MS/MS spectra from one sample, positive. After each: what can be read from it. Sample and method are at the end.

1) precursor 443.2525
add_peak(443.2532, 100) <C21H41NaO6P+ (precursor)>; add_peak(390.7053, 3); add_peak(345.8161, 2); add_peak(216.8465, 3); add_peak(176.9921, 31) <C3H7NaO5P+>; add_peak(167.1368, 2); add_peak(109.1012, 3) <C8H13+>; add_peak(107.0852, 3) <C8H11+>
add_peak(100.8665, 2); add_peak(96.0880, 2); add_peak(95.0855, 3) <C7H11+>; add_peak(83.0859, 3) <C6H11+>; add_peak(81.0701, 3) <C6H9+>; add_peak(75.8726, 2); add_peak(71.0857, 3) <C5H11+>; add_peak(69.0703, 3) <C5H9+>
add_peak(62.0047, 2); add_peak(60.0447, 3); add_peak(57.0704, 3) <C4H9+>
Interpretation: Best ion formula, uncertain: C21H41NaO6P+. Confidence 0.74. RT = 8.3 min.
Possible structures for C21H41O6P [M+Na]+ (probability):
- CCCCCCCC=CCCCCCCCCC1OCC(COP(=O)(O)O)O1, p=24%
- CPA(18:0/0:0), CCCCCCCCCCCCCCCCCC(=O)OCC1COP(=O)(O)O1, p=21%
- CCCCCCCCC=CCCCCCCCC1OCC(COP(=O)(O)O)O1, p=18%
- not listed, p=37%

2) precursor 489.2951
add_peak(489.2946, 100) <C23H47NaO7P+ (precursor)>; add_peak(471.2829, 4) <C23H45NaO6P+ loss of H2O>; add_peak(381.2975, 7) <C21H42NaO4+>; add_peak(376.1760, 2); add_peak(342.3066, 3); add_peak(341.3057, 30) <C21H41O3+>; add_peak(223.0354, 4); add_peak(176.9919, 4) <C3H7NaO5P+>
add_peak(148.9976, 71) <C2H7NaO4P+>; add_peak(109.1011, 3) <C8H13+>; add_peak(97.1013, 2); add_peak(95.0856, 4) <C7H11+>; add_peak(85.1011, 8) <C6H13+>; add_peak(81.0698, 2); add_peak(71.0858, 8) <C5H11+>; add_peak(57.0703, 15) <C4H9+>
Interpretation: C23H47NaO7P+; most likely C23H47O7P as [M+Na]+. No structure assigned. Confidence 0.98. RT = 8.2 min.
Possible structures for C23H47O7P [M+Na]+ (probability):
- CCCCCCCCCCCCCCCCCC(=O)OCC(O)COP(=O)(OC)OC (in silico), p=13%
- CCCCCCCCCCCCCCCCCC(=O)OCC(O)COP(=O)(O)OCC (in silico), p=7%
- not listed, p=80%

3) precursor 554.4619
add_peak(503.4094, 5); add_peak(444.7173, 5); add_peak(282.2800, 7) <C18H36NO+>; add_peak(209.0850, 5); add_peak(177.1543, 5); add_peak(177.1113, 15); add_peak(133.0855, 51); add_peak(104.1067, 6)
add_peak(97.1011, 8) <C7H13+>; add_peak(95.0854, 4) <C7H11+>; add_peak(89.0597, 100); add_peak(85.1012, 19) <C6H13+>; add_peak(83.0857, 5) <C6H11+>; add_peak(73.0651, 5) <C4H9O+>; add_peak(71.0858, 30) <C5H11+>; add_peak(69.0701, 4) <C5H9+>
add_peak(63.0598, 4); add_peak(60.0447, 4); add_peak(57.0703, 22) <C4H9+>; add_peak(51.0493, 4)
Interpretation: [M+NH4]+ of C29H60O8; a weak lead is CCCCCCCCCCCCCCCOCCOCCOCCOCCOCCOCCOCCO or something close to it. Likely class: Organooxygen compounds. Confidence 0.62. RT = 8.2 min.
Possible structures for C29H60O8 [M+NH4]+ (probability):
- CCCCCCCCCCCCCCCOCCOCCOCCOCCOCCOCCOCCO, p=62%
- not listed, p=38%

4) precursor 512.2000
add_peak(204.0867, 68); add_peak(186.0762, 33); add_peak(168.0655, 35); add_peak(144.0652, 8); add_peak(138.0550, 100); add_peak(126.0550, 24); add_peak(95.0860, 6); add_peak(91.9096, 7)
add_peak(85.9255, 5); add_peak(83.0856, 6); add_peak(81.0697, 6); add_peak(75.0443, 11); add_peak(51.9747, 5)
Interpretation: Fragments with one fitting formula: 168.0655 C8H10NO3+, 144.0652 C6H10NO3+, 138.0550 C7H8NO2+, 126.0550 C6H8NO2+, 95.0860 C7H11+, 83.0856 C6H11+, 81.0697 C6H9+, 75.0443 C3H7O2+. RT = 8.1 min

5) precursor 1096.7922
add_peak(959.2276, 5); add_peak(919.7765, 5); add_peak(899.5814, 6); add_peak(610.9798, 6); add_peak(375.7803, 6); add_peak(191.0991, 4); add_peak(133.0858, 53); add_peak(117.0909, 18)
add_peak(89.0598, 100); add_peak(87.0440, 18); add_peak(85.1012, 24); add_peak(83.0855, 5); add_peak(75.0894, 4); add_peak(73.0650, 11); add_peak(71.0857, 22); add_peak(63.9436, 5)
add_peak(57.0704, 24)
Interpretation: Fragments with one fitting formula: 133.0858 C6H13O3+, 117.0909 C6H13O2+, 89.0598 C4H9O2+, 87.0440 C4H7O2+, 85.1012 C6H13+, 73.0650 C4H9O+, 71.0857 C5H11+, 57.0704 C4H9+. Often a marker: 133.0858 (polyethylene glycol unit), 89.0598 (polyethylene glycol unit); isomers are possible. RT = 8.2 min

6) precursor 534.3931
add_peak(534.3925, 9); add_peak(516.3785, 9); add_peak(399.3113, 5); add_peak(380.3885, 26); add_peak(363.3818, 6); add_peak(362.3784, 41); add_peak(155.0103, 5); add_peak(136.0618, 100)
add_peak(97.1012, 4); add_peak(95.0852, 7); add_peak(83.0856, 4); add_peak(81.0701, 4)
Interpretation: Fragments with one fitting formula: 136.0618 C5H6N5+, 95.0852 C7H11+. Often a marker: 136.0618 (protonated adenine); isomers are possible. RT = 8.1 min

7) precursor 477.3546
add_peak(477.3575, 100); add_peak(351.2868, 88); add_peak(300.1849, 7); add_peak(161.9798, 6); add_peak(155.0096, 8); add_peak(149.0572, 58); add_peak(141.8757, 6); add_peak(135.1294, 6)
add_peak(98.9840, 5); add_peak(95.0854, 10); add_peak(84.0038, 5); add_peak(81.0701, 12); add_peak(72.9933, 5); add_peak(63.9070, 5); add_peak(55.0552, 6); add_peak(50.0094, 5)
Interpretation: Fragments with one fitting formula: 95.0854 C7H11+, 81.0701 C6H9+. Formula candidates: C27H50NaO5+, score 0.09. RT = 8.2 min

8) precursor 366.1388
add_peak(315.8720, 3); add_peak(307.2603, 4); add_peak(204.0869, 43) <C8H14NO5+>; add_peak(186.0759, 31) <C8H12NO4+>; add_peak(168.0657, 46) <C8H10NO3+>; add_peak(144.0653, 12) <C6H10NO3+>; add_peak(138.0549, 100) <C7H8NO2+>; add_peak(126.0549, 31) <C6H8NO2+>
add_peak(109.0655, 4); add_peak(95.0856, 3); add_peak(84.0444, 5) <C4H6NO+>; add_peak(81.0701, 4); add_peak(71.0858, 3); add_peak(69.0701, 3); add_peak(57.0704, 3)
Interpretation: [M+H-H2O]+ of C14H25NO11; a weak lead is Gal.beta.1-4GlcNAc, CC(=O)NC1C(O)OC(CO)C(OC2OC(CO)C(O)C(O)C2O)C1O or something close to it. Likely class: Organooxygen compounds. Confidence 0.65. RT = 8.2 min.
Possible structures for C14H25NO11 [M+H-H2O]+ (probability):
- Gal.beta.1-4GlcNAc, CC(=O)NC1C(O)OC(CO)C(OC2OC(CO)C(O)C(O)C2O)C1O, p=65%
- Glycan Lacto-N-biose, CC(=O)NC1C(O)OC(CO)C(O)C1OC1OC(CO)C(O)C(O)C1O, p=6%
- not listed, p=29%

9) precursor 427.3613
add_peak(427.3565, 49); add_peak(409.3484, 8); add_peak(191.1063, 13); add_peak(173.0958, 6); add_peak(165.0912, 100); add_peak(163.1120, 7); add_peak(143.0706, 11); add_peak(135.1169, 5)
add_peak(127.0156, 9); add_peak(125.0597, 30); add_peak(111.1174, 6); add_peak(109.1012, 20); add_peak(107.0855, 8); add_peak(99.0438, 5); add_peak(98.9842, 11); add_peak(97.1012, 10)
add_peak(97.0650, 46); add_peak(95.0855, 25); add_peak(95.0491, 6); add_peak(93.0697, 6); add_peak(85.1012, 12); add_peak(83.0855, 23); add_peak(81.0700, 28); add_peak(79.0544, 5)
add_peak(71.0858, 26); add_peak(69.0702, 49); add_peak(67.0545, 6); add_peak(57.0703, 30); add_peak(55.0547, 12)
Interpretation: Fragments with one fitting formula: 165.0912 C10H13O2+, 163.1120 C11H15O+, 143.0706 C7H11O3+, 135.1169 C10H15+, 125.0597 C7H9O2+, 111.1174 C8H15+, 109.1012 C8H13+, 107.0855 C8H11+, 99.0438 C5H7O2+, 97.1012 C7H13+, 97.0650 C6H9O+, 95.0855 C7H11+, 95.0491 C6H7O+, 93.0697 C7H9+, 85.1012 C6H13+, 83.0855 C6H11+, 81.0700 C6H9+, 79.0544 C6H7+, 71.0858 C5H11+, 69.0702 C5H9+, 67.0545 C5H7+, 57.0703 C4H9+, 55.0547 C4H7+. RT = 8.1 min

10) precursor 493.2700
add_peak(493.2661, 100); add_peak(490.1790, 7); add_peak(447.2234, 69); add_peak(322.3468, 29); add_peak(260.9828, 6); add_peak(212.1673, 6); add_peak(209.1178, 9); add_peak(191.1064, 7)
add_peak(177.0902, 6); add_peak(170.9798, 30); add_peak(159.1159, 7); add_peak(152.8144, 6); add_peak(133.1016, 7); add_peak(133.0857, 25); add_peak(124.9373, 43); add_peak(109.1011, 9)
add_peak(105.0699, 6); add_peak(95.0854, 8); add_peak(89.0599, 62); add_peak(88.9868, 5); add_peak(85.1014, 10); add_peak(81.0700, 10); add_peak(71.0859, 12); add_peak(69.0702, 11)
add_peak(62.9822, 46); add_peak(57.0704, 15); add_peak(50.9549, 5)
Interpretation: Fragments with one fitting formula: 133.1016 C10H13+, 133.0857 C6H13O3+, 109.1011 C8H13+, 105.0699 C8H9+, 95.0854 C7H11+, 89.0599 C4H9O2+, 85.1014 C6H13+, 81.0700 C6H9+, 71.0859 C5H11+, 69.0702 C5H9+, 57.0704 C4H9+. Often a marker: 133.0857 (polyethylene glycol unit), 89.0599 (polyethylene glycol unit); isomers are possible. RT = 8.2 min

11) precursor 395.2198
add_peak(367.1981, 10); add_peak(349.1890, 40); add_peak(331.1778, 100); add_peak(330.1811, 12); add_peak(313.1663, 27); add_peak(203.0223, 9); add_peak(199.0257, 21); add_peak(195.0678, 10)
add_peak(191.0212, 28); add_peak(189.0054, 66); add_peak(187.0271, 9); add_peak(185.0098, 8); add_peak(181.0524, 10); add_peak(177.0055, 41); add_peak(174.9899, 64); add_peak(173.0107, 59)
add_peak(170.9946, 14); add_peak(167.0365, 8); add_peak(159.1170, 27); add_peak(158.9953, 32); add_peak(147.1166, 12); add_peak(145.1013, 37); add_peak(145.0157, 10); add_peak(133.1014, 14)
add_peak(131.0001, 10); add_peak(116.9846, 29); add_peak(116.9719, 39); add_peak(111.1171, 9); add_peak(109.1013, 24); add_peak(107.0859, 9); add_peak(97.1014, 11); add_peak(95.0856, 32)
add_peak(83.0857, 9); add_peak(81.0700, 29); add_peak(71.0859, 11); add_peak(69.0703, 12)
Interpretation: Fragments with one fitting formula: 159.1170 C12H15+, 147.1166 C11H15+, 145.1013 C11H13+, 133.1014 C10H13+, 111.1171 C8H15+, 109.1013 C8H13+, 107.0859 C8H11+, 97.1014 C7H13+, 95.0856 C7H11+, 83.0857 C6H11+, 81.0700 C6H9+, 71.0859 C5H11+, 69.0703 C5H9+. RT = 8.2 min

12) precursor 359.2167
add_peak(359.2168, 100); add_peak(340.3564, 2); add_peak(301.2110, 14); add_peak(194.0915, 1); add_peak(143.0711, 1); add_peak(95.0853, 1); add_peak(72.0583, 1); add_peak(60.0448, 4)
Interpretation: Fragments with one fitting formula: 95.0853 C7H11+, 60.0448 C2H6NO+. Formula candidates: C17H31N2O6+, score 0.31. RT = 8.2 min

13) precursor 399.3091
add_peak(313.8557, 7); add_peak(143.0705, 27) <C7H11O3+>; add_peak(125.0596, 61) <C7H9O2+>; add_peak(123.1167, 8) <C9H15+>; add_peak(115.0754, 9) <C6H11O2+>; add_peak(113.0597, 12) <C6H9O2+>; add_peak(109.1010, 23) <C8H13+>; add_peak(97.1010, 13) <C7H13+>
add_peak(97.0647, 100) <C6H9O+>; add_peak(95.0854, 38) <C7H11+>; add_peak(85.1013, 13) <C6H13+>; add_peak(83.0857, 16) <C6H11+>; add_peak(83.0491, 10) <C5H7O+>; add_peak(81.0701, 30) <C6H9+>; add_peak(71.0859, 38) <C5H11+>; add_peak(69.0702, 46) <C5H9+>
add_peak(67.0546, 16) <C5H7+>; add_peak(60.0448, 7); add_peak(57.0703, 54) <C4H9+>; add_peak(55.0547, 10) <C4H7+>
Interpretation: Best ion formula, uncertain: C23H43O5+. Confidence 0.74. RT = 8.2 min

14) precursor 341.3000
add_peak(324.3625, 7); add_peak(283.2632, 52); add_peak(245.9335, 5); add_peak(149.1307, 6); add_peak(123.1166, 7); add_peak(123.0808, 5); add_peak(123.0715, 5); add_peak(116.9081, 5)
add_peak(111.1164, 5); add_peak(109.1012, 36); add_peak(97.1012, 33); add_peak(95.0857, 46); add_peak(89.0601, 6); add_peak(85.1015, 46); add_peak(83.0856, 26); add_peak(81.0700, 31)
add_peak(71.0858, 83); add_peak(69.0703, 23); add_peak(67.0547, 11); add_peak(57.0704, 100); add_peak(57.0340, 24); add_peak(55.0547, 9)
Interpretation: Fragments with one fitting formula: 123.1166 C9H15+, 111.1164 C8H15+, 109.1012 C8H13+, 97.1012 C7H13+, 95.0857 C7H11+, 89.0601 C4H9O2+, 85.1015 C6H13+, 83.0856 C6H11+, 81.0700 C6H9+, 71.0858 C5H11+, 69.0703 C5H9+, 67.0547 C5H7+, 57.0704 C4H9+, 57.0340 C3H5O+, 55.0547 C4H7+. RT = 8.1 min

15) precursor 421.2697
add_peak(155.0103, 100) <C3H8O5P+>; add_peak(123.1170, 3); add_peak(111.1168, 6) <C8H15+>; add_peak(109.1012, 11) <C8H13+>; add_peak(98.9842, 33) <H4O4P+>; add_peak(97.1013, 8) <C7H13+>; add_peak(95.0855, 20) <C7H11+>; add_peak(85.1013, 11) <C6H13+>
add_peak(83.0857, 9) <C6H11+>; add_peak(81.0700, 13) <C6H9+>; add_peak(71.0858, 18) <C5H11+>; add_peak(69.0702, 7) <C5H9+>; add_peak(67.0547, 5) <C5H7+>; add_peak(57.0703, 20) <C4H9+>
Interpretation: Best ion formula, uncertain: C21H42O6P+. Likely class: Glycerophospholipids. Confidence 0.74. RT = 8.2 min.
Possible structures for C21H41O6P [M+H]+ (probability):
- CPA(18:0/0:0), CCCCCCCCCCCCCCCCCC(=O)OCC1COP(=O)(O)O1, p=24%
- not listed, p=76%

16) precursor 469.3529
add_peak(469.3542, 33) <C27H49O6+ (precursor)>; add_peak(313.7292, 4); add_peak(306.6842, 5); add_peak(213.1119, 10) <C11H17O4+>; add_peak(175.0961, 53) <C8H15O4+>; add_peak(168.9132, 5); add_peak(157.0858, 11) <C8H13O3+>; add_peak(139.0758, 7) <C8H11O2+>
add_peak(129.0909, 7) <C7H13O2+>; add_peak(125.0962, 5) <C8H13O+>; add_peak(123.1164, 6) <C9H15+>; add_peak(121.0132, 4) <C3H5O5+>; add_peak(111.0805, 42) <C7H11O+>; add_peak(109.1010, 23) <C8H13+>; add_peak(97.1010, 22) <C7H13+>; add_peak(95.0856, 28) <C7H11+>
add_peak(93.0699, 4) <C7H9+>; add_peak(85.1011, 28) <C6H13+>; add_peak(85.0283, 16) <C4H5O2+>; add_peak(84.0808, 5); add_peak(83.0856, 100) <C6H11+>; add_peak(81.9108, 4); add_peak(81.0700, 36) <C6H9+>; add_peak(71.0858, 31) <C5H11+>
add_peak(69.0702, 25) <C5H9+>; add_peak(67.0547, 18) <C5H7+>; add_peak(57.0704, 54) <C4H9+>; add_peak(55.0547, 21) <C4H7+>
Interpretation: Best ion formula, uncertain: C27H49O6+. Confidence 0.88. RT = 8.2 min

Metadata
Sample origin: Homo sapiens
Mass spectrometer: Q Exactive
Method: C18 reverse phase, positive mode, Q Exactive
Time: visit 1
Extract: ethanol-water (9:1)
Material: stool
Treatment: sleep restriction/sleep loss
Dataset: ONR Primary - Stool
Accession: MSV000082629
